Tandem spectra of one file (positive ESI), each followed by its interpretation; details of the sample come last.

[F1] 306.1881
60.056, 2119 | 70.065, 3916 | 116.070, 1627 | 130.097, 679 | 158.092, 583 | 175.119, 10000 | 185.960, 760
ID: By mass alone: 158.092 C6H12N3O2+, 130.097 C5H12N3O+, 70.065 C4H8N+. RT 0.3 min.

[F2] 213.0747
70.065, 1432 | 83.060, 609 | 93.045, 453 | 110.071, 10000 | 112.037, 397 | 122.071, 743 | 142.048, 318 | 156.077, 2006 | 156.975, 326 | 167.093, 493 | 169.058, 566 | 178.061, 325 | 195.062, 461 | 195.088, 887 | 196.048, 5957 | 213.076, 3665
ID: Tentatively Arginine, NC(N)=NCCCC(N)C(=O)O or a related isomer (C6H14N4O2, [M+K]+). Class: Carboxylic acids and derivatives. A better scan would help confirm this. Estimated probability 0.54. RT 0.3 min.
Structure candidates for C6H14N4O2 [M+K]+, most likely first: Arginine, NC(N)=NCCCC(N)C(=O)O 30%; none of these 70%
Peak formulas, by exact mass: 70.065 C4H8N+ (C2H6KN3O2 lost); 83.060 C4H7N2+ (C2H7KN2O2 lost); 93.045 C5H5N2+ (CH9KN2O2 lost); 110.071 C5H8N3+ (CH6KNO2 lost); 122.071 C6H8N3+ (H6KNO2 lost); 156.077 C6H10N3O2+ (H4KN lost); 196.048 C6H11KN3O2+ (NH3 lost); 213.076 C6H14KN4O2+ (precursor)

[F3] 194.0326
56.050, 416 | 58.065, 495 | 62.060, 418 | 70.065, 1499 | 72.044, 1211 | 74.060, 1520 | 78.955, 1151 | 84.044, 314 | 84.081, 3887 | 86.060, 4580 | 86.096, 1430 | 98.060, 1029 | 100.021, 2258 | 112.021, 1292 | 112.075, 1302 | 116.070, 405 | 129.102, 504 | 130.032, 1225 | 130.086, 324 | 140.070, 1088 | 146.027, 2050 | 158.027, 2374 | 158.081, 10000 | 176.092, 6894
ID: Tentative composition C6H9KN3O2+. This ion alone may not settle the call. Some main peaks are unassigned, so the spectrum may be mixed. RT 0.3 min.

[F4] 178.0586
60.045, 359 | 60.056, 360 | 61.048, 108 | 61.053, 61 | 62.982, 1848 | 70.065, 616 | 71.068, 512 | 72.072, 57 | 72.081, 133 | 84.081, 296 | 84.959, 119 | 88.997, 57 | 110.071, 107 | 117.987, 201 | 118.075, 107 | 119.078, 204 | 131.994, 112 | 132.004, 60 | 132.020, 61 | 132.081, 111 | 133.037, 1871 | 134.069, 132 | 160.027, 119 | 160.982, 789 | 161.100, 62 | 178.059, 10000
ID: [M+Na]+ of C6H9N3O2, probably histidine, NC(Cc1c[nH]cn1)C(=O)O. RT 0.3 min.

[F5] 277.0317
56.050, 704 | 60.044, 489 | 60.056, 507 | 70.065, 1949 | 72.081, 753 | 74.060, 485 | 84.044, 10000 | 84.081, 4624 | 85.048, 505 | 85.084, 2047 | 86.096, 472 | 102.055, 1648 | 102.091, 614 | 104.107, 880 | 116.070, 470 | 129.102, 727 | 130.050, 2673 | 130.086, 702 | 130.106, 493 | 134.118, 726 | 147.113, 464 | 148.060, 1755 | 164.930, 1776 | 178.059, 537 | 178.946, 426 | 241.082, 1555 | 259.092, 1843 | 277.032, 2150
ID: Likely inorganic or metal-containing ion. A better scan would help confirm this. Estimated probability 0.78. RT 0.3 min.

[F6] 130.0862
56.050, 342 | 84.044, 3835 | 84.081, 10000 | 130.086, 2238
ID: Tentatively Pipecolic acid, O=C(O)C1CCCCN1 (C6H11NO2, [M+H]+). Class: Carboxylic acids and derivatives. Estimated probability 0.70. RT 0.3 min.
Structure candidates for C6H11NO2 [M+H]+, most likely first: Pipecolic acid, O=C(O)C1CCCCN1 70%; none of these 30%
Peak formulas, by exact mass: 84.044 C4H6NO+ (C2H6O lost); 84.081 C5H10N+ (CH2O2 lost); 130.086 C6H12NO2+ (precursor)

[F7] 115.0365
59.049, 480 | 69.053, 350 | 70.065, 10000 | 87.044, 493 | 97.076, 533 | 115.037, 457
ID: Unassigned. RT 0.3 min.

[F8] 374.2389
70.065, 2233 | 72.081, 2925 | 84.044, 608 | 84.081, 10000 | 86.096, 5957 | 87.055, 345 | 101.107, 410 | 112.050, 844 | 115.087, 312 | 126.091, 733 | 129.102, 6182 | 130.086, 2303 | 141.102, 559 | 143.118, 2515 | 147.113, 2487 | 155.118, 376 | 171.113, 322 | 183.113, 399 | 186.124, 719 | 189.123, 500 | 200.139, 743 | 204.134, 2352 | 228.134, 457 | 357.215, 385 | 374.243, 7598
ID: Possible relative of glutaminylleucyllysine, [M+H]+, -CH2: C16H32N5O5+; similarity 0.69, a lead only. Candidate ion formulas, none certain: C16H32N5O5+, score 0.73. Top candidate: [M+H]+ of C16H31N5O5. If C16H32N5O5+: assigned ions: 228.134 C10H18N3O3+, 204.134 C8H18N3O3+, 200.139 C9H18N3O2+, 189.123 C8H17N2O3+, 186.124 C8H16N3O2+, 147.113 C6H15N2O2+, 143.118 C7H15N2O+, 141.102 C7H13N2O+, 130.086 C6H12NO2+, 129.102 C6H13N2O+, 126.091 C7H12NO+, 112.050 C4H6N3O+, 101.107 C5H13N2+, 86.096 C5H12N+, 84.081 C5H10N+, 84.044 C4H6NO+, 72.081 C4H10N+, 70.065 C4H8N+. RT 0.3 min.

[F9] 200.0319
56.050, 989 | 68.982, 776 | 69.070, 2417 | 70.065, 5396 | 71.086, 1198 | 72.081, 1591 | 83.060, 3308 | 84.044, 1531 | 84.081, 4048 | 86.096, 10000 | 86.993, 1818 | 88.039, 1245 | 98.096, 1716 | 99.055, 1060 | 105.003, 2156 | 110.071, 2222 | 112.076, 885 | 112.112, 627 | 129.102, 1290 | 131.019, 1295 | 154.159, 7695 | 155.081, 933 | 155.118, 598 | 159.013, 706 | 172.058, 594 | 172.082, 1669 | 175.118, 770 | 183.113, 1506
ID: The ion is C6H11KNO4+. This ion alone may not settle the call. Some main peaks are unassigned, so the spectrum may be mixed. RT 0.3 min.

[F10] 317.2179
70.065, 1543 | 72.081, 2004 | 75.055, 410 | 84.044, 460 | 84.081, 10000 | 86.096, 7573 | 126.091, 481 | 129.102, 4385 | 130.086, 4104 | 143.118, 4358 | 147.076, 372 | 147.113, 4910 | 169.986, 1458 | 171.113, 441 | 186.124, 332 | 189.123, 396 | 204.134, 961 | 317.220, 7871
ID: Tentatively isoleucylglycyllysine, CCC(C)C(N)C(=O)NCC(=O)NC(CCCCN)C(=O)O or a related isomer (C14H28N4O4, [M+H]+). Estimated probability 0.51. RT 0.4 min.
Structure candidates for C14H28N4O4 [M+H]+, most likely first: leucylglycyllysine, CC(C)CC(N)C(=O)NCC(=O)NC(CCCCN)C(=O)O 9%; isoleucylglycyllysine, CCC(C)C(N)C(=O)NCC(=O)NC(CCCCN)C(=O)O 7%; glycylisoleucyllysine, CCC(C)C(NC(=O)CN)C(=O)NC(CCCCN)C(=O)O 4%; none of these 80%
Peak formulas, by exact mass: 70.065 C4H8N+; 72.081 C4H10N+; 75.055 C2H7N2O+; 84.044 C4H6NO+; 84.081 C5H10N+; 86.096 C5H12N+; 126.091 C7H12NO+ (C7H17N3O3 lost); 129.102 C6H13N2O+ (C8H16N2O3 lost); 130.086 C6H12NO2+ (C8H17N3O2 lost); 143.118 C7H15N2O+ (C7H14N2O3 lost); 147.113 C6H15N2O2+ (C8H14N2O2 lost); 171.113 C8H15N2O2+ (C6H14N2O2 lost); 204.134 C8H18N3O3+ (C6H11NO lost); 317.220 C14H29N4O4+ (precursor)

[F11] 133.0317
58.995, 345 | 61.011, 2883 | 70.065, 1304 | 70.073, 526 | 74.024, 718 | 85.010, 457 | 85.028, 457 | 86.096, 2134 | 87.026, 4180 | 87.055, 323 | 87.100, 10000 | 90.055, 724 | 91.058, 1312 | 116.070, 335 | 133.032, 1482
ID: Mass differences fit CH2O2 to 87.026. RT 0.4 min.

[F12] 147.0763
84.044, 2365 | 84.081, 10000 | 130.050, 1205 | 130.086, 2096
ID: The ion is C5H11N2O3+. RT 0.4 min.

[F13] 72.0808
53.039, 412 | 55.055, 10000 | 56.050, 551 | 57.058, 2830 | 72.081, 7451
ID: The ion is C4H10N+. May be an in-source fragment. Estimated probability 1.00. RT 0.4 min.
Peak formulas, by exact mass: 55.055 C4H7+ (NH3 lost); 56.050 C3H6N+ (CH4 lost); 72.081 C4H10N+ (precursor)

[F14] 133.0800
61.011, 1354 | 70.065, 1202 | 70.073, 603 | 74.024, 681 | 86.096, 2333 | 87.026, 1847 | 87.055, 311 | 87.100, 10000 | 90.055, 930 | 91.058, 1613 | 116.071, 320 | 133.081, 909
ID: The ion is C4H10N3O2+. The selected precursor is its M+1 isotope peak. RT 0.4 min.

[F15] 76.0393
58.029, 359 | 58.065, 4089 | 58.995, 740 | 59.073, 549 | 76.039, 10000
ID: The ion is C2H6NO2+. RT 0.4 min.

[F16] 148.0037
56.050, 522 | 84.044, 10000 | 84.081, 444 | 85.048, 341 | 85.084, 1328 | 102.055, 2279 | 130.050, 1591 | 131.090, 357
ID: The ion is C2H7NNaO3S+. This ion alone may not settle the call. Some main peaks are unassigned, so the spectrum may be mixed. RT 0.4 min.

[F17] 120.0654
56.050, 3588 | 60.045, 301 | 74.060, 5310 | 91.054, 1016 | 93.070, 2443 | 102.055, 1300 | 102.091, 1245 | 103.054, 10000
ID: Likely formula C4H9NO3 ([M+H]+, ion C4H10NO3+). RT 0.4 min.

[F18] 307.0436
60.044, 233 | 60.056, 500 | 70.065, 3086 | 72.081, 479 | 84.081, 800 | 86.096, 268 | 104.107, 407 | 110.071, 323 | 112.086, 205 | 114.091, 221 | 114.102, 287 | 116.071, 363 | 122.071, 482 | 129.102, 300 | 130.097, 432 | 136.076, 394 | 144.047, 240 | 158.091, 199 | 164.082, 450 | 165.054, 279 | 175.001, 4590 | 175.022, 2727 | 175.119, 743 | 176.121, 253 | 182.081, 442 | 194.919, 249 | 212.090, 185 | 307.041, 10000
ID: Candidate ion formulas, none certain: C8H12N4O7P+, score 0.29. Mass differences fit C5H8O4 to 175.001. By mass alone: 122.071 C6H8N3+, 116.071 C5H10NO2+, 110.071 C5H8N3+, 104.107 C5H14NO+, 86.096 C5H12N+, 84.081 C5H10N+, 72.081 C4H10N+, 70.065 C4H8N+, 60.044 C2H6NO+. RT 0.4 min.

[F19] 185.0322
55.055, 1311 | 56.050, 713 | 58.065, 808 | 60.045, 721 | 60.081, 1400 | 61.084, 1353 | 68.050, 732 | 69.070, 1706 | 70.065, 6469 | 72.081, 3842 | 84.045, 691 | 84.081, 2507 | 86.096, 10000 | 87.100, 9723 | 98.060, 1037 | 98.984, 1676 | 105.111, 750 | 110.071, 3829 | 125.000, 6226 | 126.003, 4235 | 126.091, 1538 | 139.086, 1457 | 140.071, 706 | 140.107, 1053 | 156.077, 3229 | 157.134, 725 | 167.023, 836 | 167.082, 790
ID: Tentative composition C5H10KN2O3+. RT 0.5 min.

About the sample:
Sample origin: Mus musculus
Acquired on: Q Exactive
Study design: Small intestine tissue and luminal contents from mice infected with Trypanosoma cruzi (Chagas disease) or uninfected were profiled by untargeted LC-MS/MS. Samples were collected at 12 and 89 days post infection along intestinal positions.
Treatment: Trypanosoma cruzi infection
Health: Chagas disease
Distance from anus: 35 cm
Setting: jejunum
Material: small intestine tissue
Time: 12 days post infection
Method: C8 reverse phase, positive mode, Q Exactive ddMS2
Project: Mice GIMap Small-Intestine Positive
Repository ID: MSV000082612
